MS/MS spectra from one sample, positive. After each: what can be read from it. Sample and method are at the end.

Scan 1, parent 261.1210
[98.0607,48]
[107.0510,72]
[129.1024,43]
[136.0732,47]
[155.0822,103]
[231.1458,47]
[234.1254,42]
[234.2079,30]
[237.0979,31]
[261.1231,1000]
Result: Ion formula C14H17N2O3+; adduct and structure open. This scan alone may not settle the call. RT = 1.9 min

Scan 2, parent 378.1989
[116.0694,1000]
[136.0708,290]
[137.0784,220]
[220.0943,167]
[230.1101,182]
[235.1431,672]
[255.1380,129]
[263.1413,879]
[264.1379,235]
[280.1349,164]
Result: Likely Tyr-Val-Pro, CC(C)C(NC(=O)C(N)Cc1ccc(O)cc1)C(=O)N1CCCC1C(=O)O or a close isomer (C19H27N3O5, [M+H]+). RT = 2.1 min.
Candidates for C19H27N3O5 [M+H]+, with the chance of each: Tyr-Val-Pro, CC(C)C(NC(=O)C(N)Cc1ccc(O)cc1)C(=O)N1CCCC1C(=O)O 74%; something else 26%
Peak formulas, by exact mass: 280.1349: C18H18NO2+ (loss of CH10N2O3); 264.1379: C18H18NO+; 255.1380: C17H19O2+; 235.1431: C13H19N2O2+; 230.1101: C9H16N3O4+; 136.0708: C3H10N3O3+; 116.0694: C5H10NO2+

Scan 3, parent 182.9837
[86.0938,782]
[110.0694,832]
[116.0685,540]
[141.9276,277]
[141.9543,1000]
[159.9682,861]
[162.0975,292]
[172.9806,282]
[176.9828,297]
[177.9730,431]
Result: Likely inorganic or metal-containing ion. This scan alone may not settle the call. RT = 0.8 min

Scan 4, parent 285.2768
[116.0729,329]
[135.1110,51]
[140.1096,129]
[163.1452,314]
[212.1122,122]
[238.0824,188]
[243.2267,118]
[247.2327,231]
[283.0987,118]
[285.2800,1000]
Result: Tentative composition C18H37O2+. This scan alone may not settle the call. Some main peaks are unassigned, so the spectrum may be mixed. RT = 1.1 min

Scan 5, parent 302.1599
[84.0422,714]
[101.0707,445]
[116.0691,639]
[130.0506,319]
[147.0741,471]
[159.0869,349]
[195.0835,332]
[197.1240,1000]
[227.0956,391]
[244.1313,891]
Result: Tentative composition C14H24NO6+. This scan alone may not settle the call. RT = 2.2 min

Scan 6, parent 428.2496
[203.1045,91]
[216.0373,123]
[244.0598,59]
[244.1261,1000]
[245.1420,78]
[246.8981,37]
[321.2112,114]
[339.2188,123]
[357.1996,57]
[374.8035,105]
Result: Likely formula C19H33N5O6 ([M+H]+, ion C19H34N5O6+). Likely class: Polypeptides. This scan alone may not settle the call. RT = 1.8 min.
Candidates for C19H33N5O6 [M+H]+, with the chance of each: CCC(C)C(NC(=O)C(C)N)C(=O)N1CCCC1C(=O)NC(CCC(N)=O)C(=O)O (in silico) 13%; CC(C)CC(NC(=O)C(C)N)C(=O)N1CCCC1C(=O)NC(CCC(N)=O)C(=O)O (in silico) 8%; something else 79%
Peak formulas, by exact mass: 357.1996: C17H29N2O6+ (loss of C2H5N3); 339.2188: C13H31N4O6+ (loss of C6H3N); 321.2112: C13H29N4O5+

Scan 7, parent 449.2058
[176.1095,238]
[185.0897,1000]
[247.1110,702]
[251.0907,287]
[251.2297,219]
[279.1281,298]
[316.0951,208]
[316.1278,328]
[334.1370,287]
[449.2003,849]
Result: Tentative composition C18H33N4O7S+. This scan alone may not settle the call. RT = 2.1 min.
Candidates for C18H32N4O7S [M+H]+, with the chance of each: CSCCC(NC(=O)C(NC(=O)C(N)C(C)O)C(C)O)C(=O)N1CCCC1C(=O)O 25%; something else 75%
Peak formulas, by exact mass: 449.2003: C18H33N4O7S+ (precursor); 334.1370: C16H20N3O5+; 316.0951: C12H18N3O5S+; 251.0907: C13H15O5+; 247.1110: C10H19N2O3S+; 185.0897: C8H13N2O3+; 176.1095: C8H18NOS+

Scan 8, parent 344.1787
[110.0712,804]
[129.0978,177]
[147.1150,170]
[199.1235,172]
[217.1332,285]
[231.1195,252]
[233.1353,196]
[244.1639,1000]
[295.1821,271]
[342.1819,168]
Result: No annotation. RT = 2.1 min

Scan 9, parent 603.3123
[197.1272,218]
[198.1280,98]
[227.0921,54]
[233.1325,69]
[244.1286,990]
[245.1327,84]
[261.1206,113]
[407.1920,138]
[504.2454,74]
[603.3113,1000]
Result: Likely CC(C)C(N)C(=O)N1CCCC1C(=O)NC(Cc1ccc(O)cc1)C(=O)N1CCCC1C(=O)NC(CCC(N)=O)C(=O)O or a close isomer (C29H42N6O8, [M+H]+). Likely class: Polypeptides. RT = 2.2 min.
Candidates for C29H42N6O8 [M+H]+, with the chance of each: CC(C)C(N)C(=O)N1CCCC1C(=O)NC(Cc1ccc(O)cc1)C(=O)N1CCCC1C(=O)NC(CCC(N)=O)C(=O)O 74%; something else 26%
Peak formulas, by exact mass: 603.3113: C29H43N6O8+ (precursor); 504.2454: C24H34N5O7+ (loss of C5H9NO); 244.1286: C10H18N3O4+; 197.1272: C10H17N2O2+

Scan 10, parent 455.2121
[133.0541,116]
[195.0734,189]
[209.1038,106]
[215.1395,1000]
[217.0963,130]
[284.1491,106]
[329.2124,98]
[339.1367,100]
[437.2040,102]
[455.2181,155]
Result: Ion formula C20H31N4O8+; adduct and structure open. This scan alone may not settle the call. RT = 2.2 min.
Candidates for C20H32N4O9 [M+H-H2O]+, with the chance of each: CC(C)C(NC(=O)C1CCCN1C(=O)C(CCC(=O)O)NC(=O)C(N)CCC(=O)O)C(=O)O (in silico) 17%; something else 83%
Peak formulas, by exact mass: 437.2040: C20H29N4O7+ (loss of H2O); 284.1491: C14H22NO5+; 217.0963: C12H13N2O2+; 215.1395: C10H19N2O3+

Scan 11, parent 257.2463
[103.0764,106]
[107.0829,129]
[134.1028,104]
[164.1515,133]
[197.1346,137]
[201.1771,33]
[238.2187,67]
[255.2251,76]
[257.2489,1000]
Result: Tentative composition C16H33O2+. RT = 0.8 min

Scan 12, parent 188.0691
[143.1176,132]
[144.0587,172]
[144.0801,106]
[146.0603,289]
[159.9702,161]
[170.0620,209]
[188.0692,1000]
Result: Ion formula C11H10NO2+; adduct and structure open. RT = 0.9 min

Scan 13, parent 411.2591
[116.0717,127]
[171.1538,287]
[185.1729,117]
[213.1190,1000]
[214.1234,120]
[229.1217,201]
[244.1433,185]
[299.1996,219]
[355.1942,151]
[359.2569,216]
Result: Likely CC(C)C(N)C(=O)NC(C(=O)N1CCCC1C(=O)N1CCCC1C(=O)O)C(C)C or a close isomer (C20H34N4O5, [M+H]+). Likely class: Polypeptides. This scan alone may not settle the call. RT = 2.1 min.
Candidates for C20H34N4O5 [M+H]+, with the chance of each: CC(C)C(N)C(=O)NC(C(=O)N1CCCC1C(=O)N1CCCC1C(=O)O)C(C)C 72%; something else 28%
Peak formulas, by exact mass: 355.1942: C16H27N4O5+ (loss of C4H8); 213.1190: C5H17N4O5+; 116.0717: C5H10NO2+

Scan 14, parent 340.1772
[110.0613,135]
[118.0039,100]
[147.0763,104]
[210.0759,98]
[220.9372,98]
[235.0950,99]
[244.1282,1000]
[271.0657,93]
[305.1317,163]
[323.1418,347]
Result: [M+H]+ of C18H21N5O2; best candidate, uncertain: Alogliptin, Cn1c(=O)cc(N2CCCC(N)C2)n(Cc2ccccc2C#N)c1=O. This scan alone may not settle the call. RT = 1.8 min.
Candidates for C18H21N5O2 [M+H]+, with the chance of each: Alogliptin, Cn1c(=O)cc(N2CCCC(N)C2)n(Cc2ccccc2C#N)c1=O 56%; something else 44%
Peak formulas, by exact mass: 235.0950: C14H11N4+; 210.0759: C11H8N5+; 110.0613: C6H8NO+

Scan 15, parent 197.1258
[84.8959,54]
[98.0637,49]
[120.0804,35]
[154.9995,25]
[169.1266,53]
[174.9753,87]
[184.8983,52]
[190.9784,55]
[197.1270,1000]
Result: Tentative composition C10H17N2O2+. This scan alone may not settle the call. RT = 1.8 min

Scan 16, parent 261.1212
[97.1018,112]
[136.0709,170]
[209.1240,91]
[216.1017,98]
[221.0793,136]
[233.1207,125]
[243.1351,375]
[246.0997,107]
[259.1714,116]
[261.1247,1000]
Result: Ion formula C14H17N2O3+; adduct and structure open. This scan alone may not settle the call. RT = 1.0 min

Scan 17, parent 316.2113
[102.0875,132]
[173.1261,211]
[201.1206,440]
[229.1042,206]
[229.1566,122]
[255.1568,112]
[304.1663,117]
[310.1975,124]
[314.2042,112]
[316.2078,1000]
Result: No confident match or formula. RT = 2.2 min

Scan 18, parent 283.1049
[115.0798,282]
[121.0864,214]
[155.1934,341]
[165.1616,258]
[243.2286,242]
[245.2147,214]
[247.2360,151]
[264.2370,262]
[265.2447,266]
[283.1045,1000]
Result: Ion formula C14H16N2NaO3+; adduct and structure open. This ion alone may not settle the call. Some main peaks are unassigned, so the spectrum may be mixed. RT = 1.2 min

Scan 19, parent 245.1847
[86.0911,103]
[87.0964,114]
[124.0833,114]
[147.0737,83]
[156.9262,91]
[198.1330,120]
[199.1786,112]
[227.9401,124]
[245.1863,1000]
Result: Tentative composition C12H25N2O3+. This scan alone may not settle the call. RT = 2.2 min

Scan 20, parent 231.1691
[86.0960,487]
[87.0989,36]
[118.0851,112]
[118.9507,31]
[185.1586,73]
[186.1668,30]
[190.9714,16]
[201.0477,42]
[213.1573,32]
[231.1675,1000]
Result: [M+H]+ of C11H22N2O3; a weak lead is H-Ile-Val-OH, CCC(C)C(N)C(=O)NC(C(=O)O)C(C)C or something close to it. RT = 1.2 min.
Candidates for C11H22N2O3 [M+H]+, with the chance of each: H-Ile-Val-OH, CCC(C)C(N)C(=O)NC(C(=O)O)C(C)C 50%; Leucylvaline, CC(C)CC(N)C(=O)NC(C(=O)O)C(C)C 6%; something else 44%
Peak formulas, by exact mass: 231.1675: C11H23N2O3+ (precursor); 213.1573: C11H21N2O2+ (loss of H2O); 118.0851: C5H12NO2+; 86.0960: C5H12N+

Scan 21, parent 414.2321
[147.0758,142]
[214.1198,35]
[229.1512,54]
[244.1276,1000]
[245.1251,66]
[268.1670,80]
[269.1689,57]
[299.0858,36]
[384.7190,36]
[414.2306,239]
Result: Likely formula C18H31N5O6 ([M+H]+, ion C18H32N5O6+). Likely class: Polypeptides. This scan alone may not settle the call. RT = 1.9 min.
Candidates for C18H31N5O6 [M+H]+, with the chance of each: CCC(C)C(NC(=O)CN)C(=O)N1CCCC1C(=O)NC(CCC(N)=O)C(=O)O (in silico) 12%; CC(C)CC(NC(=O)CN)C(=O)N1CCCC1C(=O)NC(CCC(N)=O)C(=O)O (in silico) 5%; something else 83%
Peak formulas, by exact mass: 414.2306: C18H32N5O6+ (precursor); 269.1689: C10H25N2O6+; 245.1251: C9H17N4O4+; 244.1276: C10H18N3O4+; 147.0758: C5H11N2O3+

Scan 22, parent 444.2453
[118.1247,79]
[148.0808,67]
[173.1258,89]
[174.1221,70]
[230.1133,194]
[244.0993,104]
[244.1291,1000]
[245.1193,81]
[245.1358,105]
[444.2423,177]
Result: Likely formula C19H33N5O7 ([M+H]+, ion C19H34N5O7+). RT = 1.8 min.
Candidates for C19H33N5O7 [M+H]+, with the chance of each: CCC(C)C(NC(=O)C(N)CO)C(=O)N1CCCC1C(=O)NC(CCC(N)=O)C(=O)O (in silico) 9%; CC(C)CC(NC(=O)C(N)CO)C(=O)N1CCCC1C(=O)NC(CCC(N)=O)C(=O)O (in silico) 6%; something else 85%
Peak formulas, by exact mass: 444.2423: C19H34N5O7+ (precursor); 245.1358: C12H21O5+; 244.1291: C10H18N3O4+; 230.1133: C9H16N3O4+; 174.1221: C7H16N3O2+

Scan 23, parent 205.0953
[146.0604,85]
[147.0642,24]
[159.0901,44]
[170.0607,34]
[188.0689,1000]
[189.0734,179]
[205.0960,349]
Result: Likely Tryptophan, NC(Cc1c[nH]c2ccccc12)C(=O)O (C11H12N2O2, [M+H]+). Likely class: Indoles and derivatives. RT = 1.4 min.
Candidates for C11H12N2O2 [M+H]+, with the chance of each: Tryptophan, NC(Cc1c[nH]c2ccccc12)C(=O)O 82%; something else 18%
Peak formulas, by exact mass: 205.0960: C11H13N2O2+ (precursor); 188.0689: C11H10NO2+ (loss of NH3); 159.0901: C10H11N2+ tryptophan immonium; 146.0604: C9H8NO+ (loss of C2H5NO)

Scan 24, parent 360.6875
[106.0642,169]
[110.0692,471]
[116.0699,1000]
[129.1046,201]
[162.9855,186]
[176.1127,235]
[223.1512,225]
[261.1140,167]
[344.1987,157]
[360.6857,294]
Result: By mass alone: 116.0699 C5H10NO2+. RT = 2.0 min

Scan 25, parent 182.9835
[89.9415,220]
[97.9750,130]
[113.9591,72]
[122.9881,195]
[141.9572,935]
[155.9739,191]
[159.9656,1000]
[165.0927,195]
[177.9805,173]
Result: Likely inorganic or metal-containing ion. RT = 1.5 min

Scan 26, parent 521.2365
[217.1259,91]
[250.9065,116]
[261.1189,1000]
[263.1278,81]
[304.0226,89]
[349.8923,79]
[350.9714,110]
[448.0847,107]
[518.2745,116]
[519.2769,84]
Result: Ion formula C28H33N4O6+; adduct and structure open. This scan alone may not settle the call. RT = 2.0 min.
Peak formulas, by exact mass: 261.1189: C9H17N4O5+

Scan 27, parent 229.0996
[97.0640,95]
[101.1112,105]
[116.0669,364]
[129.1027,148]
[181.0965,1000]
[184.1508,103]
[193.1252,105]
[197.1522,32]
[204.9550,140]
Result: Likely formula C10H16N2O2S ([M+H]+, ion C10H17N2O2S+). Likely class: Carboxylic acids and derivatives. This scan alone may not settle the call. RT = 2.1 min.
Candidates for C10H16N2O2S [M+H]+, with the chance of each: cyclo(methionylpropyl), CSCCC1NC(=O)C2CCCN2C1=O 42%; something else 58%
Peak formulas, by exact mass: 181.0965: C9H13N2O2+ (loss of CH4S); 129.1027: C6H13N2O+ (loss of C4H4OS); 97.0640: C6H9O+

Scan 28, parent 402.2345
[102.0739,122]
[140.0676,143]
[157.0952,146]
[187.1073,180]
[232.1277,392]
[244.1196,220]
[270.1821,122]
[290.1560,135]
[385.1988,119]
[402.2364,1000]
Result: Tentative composition C17H32N5O6+. This spectrum alone may not be enough to confirm it. RT = 1.8 min.
Peak formulas, by exact mass: 402.2364: C17H32N5O6+ (precursor); 290.1560: C13H24NO6+; 270.1821: C13H24N3O3+; 232.1277: C9H18N3O4+; 187.1073: C8H15N2O3+

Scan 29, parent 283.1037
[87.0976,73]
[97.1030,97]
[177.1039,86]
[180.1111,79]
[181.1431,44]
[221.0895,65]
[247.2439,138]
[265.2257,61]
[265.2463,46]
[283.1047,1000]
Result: Tentative composition C14H16N2NaO3+. This ion alone may not settle the call. RT = 2.0 min

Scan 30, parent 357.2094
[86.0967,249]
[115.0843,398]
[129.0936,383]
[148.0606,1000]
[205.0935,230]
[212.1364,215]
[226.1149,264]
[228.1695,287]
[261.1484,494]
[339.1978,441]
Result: Tentative composition C16H29N4O5+. This scan alone may not settle the call. RT = 2.3 min.
Peak formulas, by exact mass: 339.1978: C16H27N4O4+ (loss of H2O); 228.1695: C11H22N3O2+; 212.1364: C10H18N3O2+; 205.0935: C6H13N4O4+; 148.0606: C5H10NO4+; 86.0967: C5H12N+

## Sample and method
Species: Staphylococcus aureus
MS platform: maXis
This injection: extract: ethyl acetate/methanol 50/50, SPE Oasis HLB; clinical group: atopic dermatitis; material: bacterial isolate extract
Title: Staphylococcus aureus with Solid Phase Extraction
Keywords: metabolomics, LC-MS
